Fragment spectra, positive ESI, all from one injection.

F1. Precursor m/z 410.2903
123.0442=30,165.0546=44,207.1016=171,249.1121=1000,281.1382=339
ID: Best ion formula, uncertain: C23H40NO5+. This scan alone may not settle the call. Much of the strong signal is not assigned to this ion. Retention 11.0 min.

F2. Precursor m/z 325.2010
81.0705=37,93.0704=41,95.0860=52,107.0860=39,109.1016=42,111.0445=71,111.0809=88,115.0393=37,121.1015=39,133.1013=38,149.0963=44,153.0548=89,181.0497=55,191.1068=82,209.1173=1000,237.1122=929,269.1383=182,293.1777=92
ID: Neutral losses: C4H8 to 269.1383. Peaks explained: 237.1122 C13H17O4+, 209.1173 C12H17O3+, 153.0548 C8H9O3+. Ion C18H29O5+, likely [M+H]+ of C18H28O5; structure open. (p = 0.81). Retention 10.2 min.

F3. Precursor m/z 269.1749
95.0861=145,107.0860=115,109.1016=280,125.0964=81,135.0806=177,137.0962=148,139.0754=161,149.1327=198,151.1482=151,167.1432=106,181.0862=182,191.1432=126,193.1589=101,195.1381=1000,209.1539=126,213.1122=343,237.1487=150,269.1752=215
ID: Neutral losses: CH4O to 237.1487, C4H8 to 213.1122, C2H4O2 to 209.1539. Fragments: 213.1122 C11H17O4+, 195.1381 C12H19O2+, 181.0862 C10H13O3+, 149.1327 C11H17+, 135.0806 C9H11O+, 109.1016 C8H13+. Ion C15H25O4+, likely [M+H]+ of C15H24O4; structure open. (p = 0.89). Retention 9.8 min.

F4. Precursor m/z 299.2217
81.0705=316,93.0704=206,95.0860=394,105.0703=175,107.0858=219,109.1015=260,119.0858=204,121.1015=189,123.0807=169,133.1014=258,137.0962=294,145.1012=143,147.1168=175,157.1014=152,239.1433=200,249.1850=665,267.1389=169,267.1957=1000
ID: Neutral losses: CH4O to 267.1957. Main product ions: 267.1957 C16H27O3+, 249.1850 C16H25O2+. A weak lead: FA 16:2;O2 methyl ester, C17H30O4, [M+H]+. (p = 0.50). Retention 10.2 min.

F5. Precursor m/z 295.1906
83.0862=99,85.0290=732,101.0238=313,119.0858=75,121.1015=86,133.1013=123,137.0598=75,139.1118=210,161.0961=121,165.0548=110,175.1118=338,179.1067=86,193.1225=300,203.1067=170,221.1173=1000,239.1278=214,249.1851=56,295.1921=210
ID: Neutral losses: C4H8 to 239.1278. Peaks explained: 221.1173 C13H17O3+, 175.1118 C12H15O+, 85.0290 C4H5O2+. Ion C17H27O4+, likely [M+H]+ of C17H26O4; structure open. (p = 0.86). Retention 9.6 min.

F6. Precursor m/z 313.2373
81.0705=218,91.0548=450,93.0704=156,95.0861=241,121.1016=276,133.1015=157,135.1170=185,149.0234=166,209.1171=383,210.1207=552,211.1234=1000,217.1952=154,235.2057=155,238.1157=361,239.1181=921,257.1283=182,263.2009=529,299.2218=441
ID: Ion C18H33O4+, likely [M+H]+ of C18H32O4; structure open. This scan alone may not settle the call. (p = 0.81). Retention 10.7 min.

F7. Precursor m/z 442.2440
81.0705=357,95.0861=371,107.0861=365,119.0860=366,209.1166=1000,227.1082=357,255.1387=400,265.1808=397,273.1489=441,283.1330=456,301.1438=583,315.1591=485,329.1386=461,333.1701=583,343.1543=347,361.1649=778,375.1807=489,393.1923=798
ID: Peaks explained: 393.1923 C21H29O7+, 361.1649 C20H25O6+. Ion C22H36NO8+, likely [M+NH4]+ of C22H32O8; structure open. (p = 0.96). Retention 9.7 min.

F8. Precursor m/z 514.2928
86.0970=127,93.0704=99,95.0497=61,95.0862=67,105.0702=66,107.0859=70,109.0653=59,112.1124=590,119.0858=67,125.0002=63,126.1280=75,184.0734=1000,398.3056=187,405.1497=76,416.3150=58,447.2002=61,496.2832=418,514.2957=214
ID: Neutral losses: H2O to 496.2832. Fragments: 496.2832 C26H43NO6P+, 184.0734 C5H15NO4P+, 112.1124 C7H14N+, 86.0970 C5H12N+. A weak lead: LPC 18:5, C26H44NO7P, [M+H]+. (p = 0.58). Retention 9.3 min.

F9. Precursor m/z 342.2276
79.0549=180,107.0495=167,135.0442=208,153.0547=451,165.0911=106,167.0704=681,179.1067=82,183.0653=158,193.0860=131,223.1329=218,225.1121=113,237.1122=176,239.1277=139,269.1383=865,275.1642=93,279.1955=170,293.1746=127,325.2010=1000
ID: Neutral losses: NH3 to 325.2010. Assigned ions: 269.1383 C14H21O5+, 167.0704 C9H11O3+, 153.0547 C8H9O3+. Ion C18H32NO5+, likely [M+NH4]+ of C18H28O5; structure open. (p = 0.96). Retention 9.8 min.

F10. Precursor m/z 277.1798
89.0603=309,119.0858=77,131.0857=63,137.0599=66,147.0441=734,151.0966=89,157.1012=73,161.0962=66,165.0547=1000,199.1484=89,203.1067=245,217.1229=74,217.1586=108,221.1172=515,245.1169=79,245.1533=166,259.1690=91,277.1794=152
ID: Neutral losses: CH4O to 245.1533, C4H8 to 221.1172, C2H4O2 to 217.1586. Assigned ions: 221.1172 C13H17O3+, 165.0547 C9H9O3+, 147.0441 C9H7O2+. Tentatively 3,5-Di-tert-butyl-4-hydroxycinnamic acid, (E)-, CC(C)(C)c1cc(C=CC(=O)O)cc(C(C)(C)C)c1O or a related isomer (C17H24O3, [M+H]+). (p = 0.50). Retention 10.0 min.
Ranked candidates for C17H24O3 [M+H]+: 3,5-Di-tert-butyl-4-hydroxycinnamic acid, (E)-, CC(C)(C)c1cc(C=CC(=O)O)cc(C(C)(C)C)c1O, p=0.17; not listed, p=0.83

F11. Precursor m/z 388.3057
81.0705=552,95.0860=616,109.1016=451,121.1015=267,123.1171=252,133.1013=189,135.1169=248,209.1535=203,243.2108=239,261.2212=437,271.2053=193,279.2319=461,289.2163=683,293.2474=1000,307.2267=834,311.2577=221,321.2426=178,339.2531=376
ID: Assigned ions: 289.2163 C19H29O2+, 95.0860 C7H11+, 81.0705 C6H9+. Ion C21H42NO5+, likely [M+NH4]+ of C21H38O5; structure open. (p = 0.97). Retention 10.8 min.

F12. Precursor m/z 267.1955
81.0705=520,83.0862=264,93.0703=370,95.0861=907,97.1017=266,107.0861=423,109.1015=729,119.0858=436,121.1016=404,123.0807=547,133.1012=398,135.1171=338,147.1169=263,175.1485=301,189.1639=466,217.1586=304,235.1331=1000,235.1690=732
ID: Neutral losses: CH4O to 235.1690. Peaks explained: 123.0807 C8H11O+, 109.1015 C8H13+, 95.0861 C7H11+. Composition C16H27O3+; not identified further. (p = 1.00). Retention 10.5 min.

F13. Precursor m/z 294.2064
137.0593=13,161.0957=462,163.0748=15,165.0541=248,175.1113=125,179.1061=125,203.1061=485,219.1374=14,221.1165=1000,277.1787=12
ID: Composition C17H28NO3+; not identified further. This ion alone may not settle the call. Retention 10.3 min.

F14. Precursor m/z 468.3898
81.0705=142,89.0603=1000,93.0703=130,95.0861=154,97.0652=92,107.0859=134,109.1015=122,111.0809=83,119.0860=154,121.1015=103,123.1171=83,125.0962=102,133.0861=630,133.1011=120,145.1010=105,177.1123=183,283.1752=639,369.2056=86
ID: Assigned ions: 283.1752 C12H27O7+, 119.0860 C9H11+, 95.0861 C7H11+. Best ion formula, uncertain: C24H54NO7+. (p = 0.51). Retention 10.6 min.
Ranked candidates for C24H50O7 [M+NH4]+: Hexaethylene glycol monododecyl ether, CCCCCCCCCCCCOCCOCCOCCOCCOCCOCCO, p=0.18; not listed, p=0.82

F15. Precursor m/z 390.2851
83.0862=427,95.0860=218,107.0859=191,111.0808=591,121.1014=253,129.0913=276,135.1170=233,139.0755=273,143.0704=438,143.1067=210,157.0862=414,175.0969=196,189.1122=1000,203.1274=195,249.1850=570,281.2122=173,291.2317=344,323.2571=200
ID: Main product ions: 189.1122 C9H17O4+, 111.0808 C7H11O+. Ion C20H40NO6+, likely [M+NH4]+ of C20H36O6; structure open. (p = 0.84). Retention 10.7 min.

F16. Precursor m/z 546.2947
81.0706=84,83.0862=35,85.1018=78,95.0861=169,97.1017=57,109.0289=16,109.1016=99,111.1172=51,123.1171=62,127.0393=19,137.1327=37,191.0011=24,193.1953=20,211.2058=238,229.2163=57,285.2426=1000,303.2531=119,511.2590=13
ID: A weak lead: SQMG 14:0, C23H44O11S, [M+NH4]+. (p = 0.67). Retention 9.7 min.

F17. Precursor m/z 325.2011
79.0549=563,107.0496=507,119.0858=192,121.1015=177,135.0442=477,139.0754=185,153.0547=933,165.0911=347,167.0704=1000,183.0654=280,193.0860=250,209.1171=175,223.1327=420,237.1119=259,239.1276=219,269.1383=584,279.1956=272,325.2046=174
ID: Neutral losses: CH2O2 to 279.1956, C4H8 to 269.1383. Assigned ions: 167.0704 C9H11O3+, 153.0547 C8H9O3+, 107.0496 C7H7O+, 79.0549 C6H7+. Ion C18H29O5+, likely [M+H]+ of C18H28O5; structure open. (p = 0.88). Retention 9.8 min.

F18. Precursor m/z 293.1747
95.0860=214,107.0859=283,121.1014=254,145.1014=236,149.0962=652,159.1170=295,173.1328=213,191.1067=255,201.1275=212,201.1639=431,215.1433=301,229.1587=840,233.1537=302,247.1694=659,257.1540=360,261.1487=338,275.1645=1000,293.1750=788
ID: Neutral losses: H2O to 275.1645, 2 H2O to 257.1540, CH2O2 to 247.1694, CH2O2 + H2O to 229.1587. Main product ions: 275.1645 C17H23O3+, 229.1587 C16H21O+. Ion C17H25O4+, likely [M+H]+ of C17H24O4; structure open. (p = 0.85). Retention 10.0 min.

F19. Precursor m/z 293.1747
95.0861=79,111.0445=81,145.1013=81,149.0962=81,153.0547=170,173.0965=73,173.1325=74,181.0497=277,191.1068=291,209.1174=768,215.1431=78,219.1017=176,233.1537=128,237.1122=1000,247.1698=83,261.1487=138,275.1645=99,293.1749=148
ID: Neutral losses: CH4O to 261.1487, C4H8 to 237.1122, C2H4O2 to 233.1537. Assigned ions: 237.1122 C13H17O4+, 209.1174 C12H17O3+. Ion C17H25O4+, likely [M+H]+ of C17H24O4; structure open. (p = 0.78). Retention 9.9 min.

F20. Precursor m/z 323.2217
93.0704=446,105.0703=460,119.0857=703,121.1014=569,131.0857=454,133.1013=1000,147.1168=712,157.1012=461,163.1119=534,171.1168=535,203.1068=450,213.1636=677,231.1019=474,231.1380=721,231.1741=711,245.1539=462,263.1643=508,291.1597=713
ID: Main product ions: 147.1168 C11H15+, 133.1013 C10H13+. A weak lead: MG 16:4, C19H30O4, [M+H]+. (p = 0.51). Retention 9.3 min.

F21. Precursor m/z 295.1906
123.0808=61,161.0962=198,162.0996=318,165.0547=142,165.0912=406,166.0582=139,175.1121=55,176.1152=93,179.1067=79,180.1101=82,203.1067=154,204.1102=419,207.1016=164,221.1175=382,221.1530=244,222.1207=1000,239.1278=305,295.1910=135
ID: Neutral losses: C4H8 to 239.1278. Fragments: 239.1278 C13H19O4+, 221.1175 C13H17O3+, 207.1016 C12H15O3+, 165.0912 C10H13O2+, 165.0547 C9H9O3+, 161.0962 C11H13O+. Ion C17H27O4+, likely [M+H]+ of C17H26O4; structure open. Much of the strong signal is not assigned to this ion. Retention 10.4 min.

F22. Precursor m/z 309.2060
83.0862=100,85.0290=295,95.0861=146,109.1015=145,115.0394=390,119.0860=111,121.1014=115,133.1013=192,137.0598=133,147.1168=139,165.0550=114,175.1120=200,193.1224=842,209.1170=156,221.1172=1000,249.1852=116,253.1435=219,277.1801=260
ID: Neutral losses: CH4O to 277.1801, C4H8 to 253.1435, C2H4O2 to 249.1852. Ion C18H29O4+, likely [M+H]+ of C18H28O4; structure open. (p = 0.85). Retention 10.5 min.

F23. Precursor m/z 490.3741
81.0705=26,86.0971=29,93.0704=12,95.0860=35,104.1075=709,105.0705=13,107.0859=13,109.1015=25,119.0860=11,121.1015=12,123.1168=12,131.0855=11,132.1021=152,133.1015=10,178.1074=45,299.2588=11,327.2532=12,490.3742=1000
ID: Fragment formulas: 178.1074 C7H16NO4+, 132.1021 C6H14NO2+, 104.1075 C5H14NO+. [M+H]+ of C26H51NO7; probably LDGCC 16:0, CCCCCCCCCCCCCCCC(=O)OCC(O)COC(OCC[N+](C)(C)C)C(=O)[O-] or a near isomer. (p = 0.81). Retention 10.2 min.
Ranked candidates for C26H51NO7 [M+H]+: LDGCC 16:0, CCCCCCCCCCCCCCCC(=O)OCC(O)COC(OCC[N+](C)(C)C)C(=O)[O-], p=0.81; not listed, p=0.19

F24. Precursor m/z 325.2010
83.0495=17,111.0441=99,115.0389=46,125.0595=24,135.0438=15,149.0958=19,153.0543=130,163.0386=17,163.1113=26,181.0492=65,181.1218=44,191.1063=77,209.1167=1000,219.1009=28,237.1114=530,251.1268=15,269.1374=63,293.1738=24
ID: Composition C18H29O5+; not identified further. This scan alone may not settle the call. Retention 10.1 min.

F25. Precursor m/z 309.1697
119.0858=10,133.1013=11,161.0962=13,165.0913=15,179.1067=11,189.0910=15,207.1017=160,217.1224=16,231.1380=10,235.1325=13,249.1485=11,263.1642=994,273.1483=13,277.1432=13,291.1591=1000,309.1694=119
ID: Neutral losses: H2O to 291.1591, CH2O2 to 263.1642. Peaks explained: 263.1642 C16H23O3+, 207.1017 C12H15O3+. Ion C17H25O5+, likely [M+H]+ of C17H24O5; structure open. (p = 0.94). Retention 9.3 min.

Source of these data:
Source given for the study: environmental samples
Instrument: Q Exactive
Sample: extract: solid-phase extraction, PPL cartridge; setting: California Current Ecosystem, open ocean; material: seawater dissolved organic matter
Data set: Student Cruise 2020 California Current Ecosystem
Keywords: DOM, Ocean, CCE
